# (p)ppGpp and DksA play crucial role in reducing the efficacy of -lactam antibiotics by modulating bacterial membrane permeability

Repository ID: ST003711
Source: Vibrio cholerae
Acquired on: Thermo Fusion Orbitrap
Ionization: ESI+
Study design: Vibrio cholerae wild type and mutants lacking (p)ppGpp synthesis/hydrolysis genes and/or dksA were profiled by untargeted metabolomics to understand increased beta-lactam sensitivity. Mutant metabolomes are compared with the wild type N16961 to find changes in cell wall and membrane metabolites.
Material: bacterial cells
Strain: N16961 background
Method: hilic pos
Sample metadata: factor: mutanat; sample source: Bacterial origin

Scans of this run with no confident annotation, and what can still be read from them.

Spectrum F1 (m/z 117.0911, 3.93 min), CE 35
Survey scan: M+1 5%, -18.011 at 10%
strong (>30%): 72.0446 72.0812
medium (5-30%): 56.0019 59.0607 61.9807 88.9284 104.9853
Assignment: Ion formula probably C6H13O2+. Possibly formed in the source. Much of the strong signal is not assigned to this ion.

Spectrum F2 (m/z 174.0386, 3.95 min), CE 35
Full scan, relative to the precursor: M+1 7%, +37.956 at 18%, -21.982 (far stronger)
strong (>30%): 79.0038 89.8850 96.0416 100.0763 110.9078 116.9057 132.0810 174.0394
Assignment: The ion is C5H5N5NaO+. This ion alone may not settle the call. Much of the strong signal is not assigned to this ion.

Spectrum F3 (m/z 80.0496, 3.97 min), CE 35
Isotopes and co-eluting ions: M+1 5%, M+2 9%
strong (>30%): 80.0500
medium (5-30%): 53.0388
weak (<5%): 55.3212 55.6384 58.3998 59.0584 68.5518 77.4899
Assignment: The ion is C5H6N+. A better scan would help confirm this.

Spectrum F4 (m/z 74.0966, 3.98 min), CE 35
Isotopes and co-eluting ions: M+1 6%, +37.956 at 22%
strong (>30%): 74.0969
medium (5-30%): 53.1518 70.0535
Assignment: Ion formula probably C4H12N+. A better scan would help confirm this.

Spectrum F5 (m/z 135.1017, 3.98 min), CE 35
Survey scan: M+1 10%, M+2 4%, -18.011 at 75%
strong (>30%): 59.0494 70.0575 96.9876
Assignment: Likely formula C6H14O3 ([M+H]+, ion C6H15O3+).

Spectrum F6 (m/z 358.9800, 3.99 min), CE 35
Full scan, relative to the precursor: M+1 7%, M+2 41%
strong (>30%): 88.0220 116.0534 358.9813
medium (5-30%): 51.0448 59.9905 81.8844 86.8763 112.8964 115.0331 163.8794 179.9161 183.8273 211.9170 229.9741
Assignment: Likely aluminium adduct ion: AlC15H8O7S+.

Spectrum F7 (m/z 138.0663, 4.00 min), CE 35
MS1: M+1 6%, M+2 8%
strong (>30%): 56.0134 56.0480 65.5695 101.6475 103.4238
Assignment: The ion is C6H8N3O+. A better scan would help confirm this.

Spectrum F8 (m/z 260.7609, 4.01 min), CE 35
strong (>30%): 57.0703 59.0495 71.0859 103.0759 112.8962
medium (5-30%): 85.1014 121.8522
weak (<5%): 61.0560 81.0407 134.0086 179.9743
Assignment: No formula scored well. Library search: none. The spectrum may be mixed.

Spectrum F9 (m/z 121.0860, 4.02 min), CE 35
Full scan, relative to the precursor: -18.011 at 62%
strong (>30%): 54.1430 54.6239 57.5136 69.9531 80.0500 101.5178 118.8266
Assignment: Ion formula probably C5H13O3+. A better scan would help confirm this. Much of the strong signal is not assigned to this ion.

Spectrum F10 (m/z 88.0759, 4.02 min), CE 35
strong (>30%): 60.0448 [C2H6NO+ loss of C2H4] 88.0760 [C4H10NO+ precursor]
medium (5-30%): 52.6706 70.7628 71.4155 79.2460 83.0460
Assignment: Likely formula C4H9NO ([M+H]+, ion C4H10NO+). A better scan would help confirm this.
Candidates for C4H9NO [M+H]+, with the chance of each: 0.30 N-ethylacetamide, CCNC(C)=O; 0.11 Butyramide, CCCC(N)=O; 0.03 [(2S,3S)-3-methylaziridin-2-yl]methanol, CC1NC1CO (in silico); 0.56 other

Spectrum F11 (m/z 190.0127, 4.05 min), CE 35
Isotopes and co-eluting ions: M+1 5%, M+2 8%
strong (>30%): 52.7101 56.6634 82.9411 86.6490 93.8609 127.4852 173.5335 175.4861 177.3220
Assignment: The ion is C5H5KN5O+. This ion alone may not settle the call. Much of the strong signal is not assigned to this ion.

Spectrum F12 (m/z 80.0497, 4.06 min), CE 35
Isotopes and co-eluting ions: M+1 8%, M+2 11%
strong (>30%): 80.0499 [C5H6N+ precursor]
medium (5-30%): 53.0390 [C4H5+ loss of HCN]
weak (<5%): 50.5190 51.4423 68.1436 77.2047
Assignment: The ion is C5H6N+. A better scan would help confirm this.

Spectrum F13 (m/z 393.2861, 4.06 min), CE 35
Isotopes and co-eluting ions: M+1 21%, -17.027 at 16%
strong (>30%): 376.2611 [C21H34N3O3+ loss of NH3]
medium (5-30%): 57.0703 [C4H9+] 112.8963 302.1873
weak (<5%): 134.1761 209.1288 275.1764 292.2028 [C16H26N3O2+ loss of C5H11NO] 293.1868 [C16H25N2O3+ loss of C5H12N2] 376.3752
Assignment: [M+NH4]+ of C21H33N3O3; a weak lead is CC(C)(C)C(=O)Nc1cc(NC(=O)C(C)(C)C)cc(NC(=O)C(C)(C)C)c1 or something close to it.
Candidates for C21H33N3O3 [M+NH4]+, with the chance of each: 0.36 CC(C)(C)C(=O)Nc1cc(NC(=O)C(C)(C)C)cc(NC(=O)C(C)(C)C)c1; 0.64 other

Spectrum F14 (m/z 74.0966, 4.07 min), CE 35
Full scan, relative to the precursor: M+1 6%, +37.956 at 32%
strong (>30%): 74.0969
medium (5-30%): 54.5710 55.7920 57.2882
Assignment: Ion formula probably C4H12N+. A better scan would help confirm this.

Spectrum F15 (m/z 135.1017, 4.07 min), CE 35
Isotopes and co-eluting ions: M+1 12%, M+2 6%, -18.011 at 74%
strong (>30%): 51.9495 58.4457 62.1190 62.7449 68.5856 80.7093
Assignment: The ion is C6H15O3+. This ion alone may not settle the call. Much of the strong signal is not assigned to this ion.

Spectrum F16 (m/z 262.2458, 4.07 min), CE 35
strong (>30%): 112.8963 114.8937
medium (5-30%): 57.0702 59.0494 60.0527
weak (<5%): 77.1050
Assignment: The ion is C15H33O3+. The selected precursor is its M+1 isotope peak. The spectrum may be mixed.
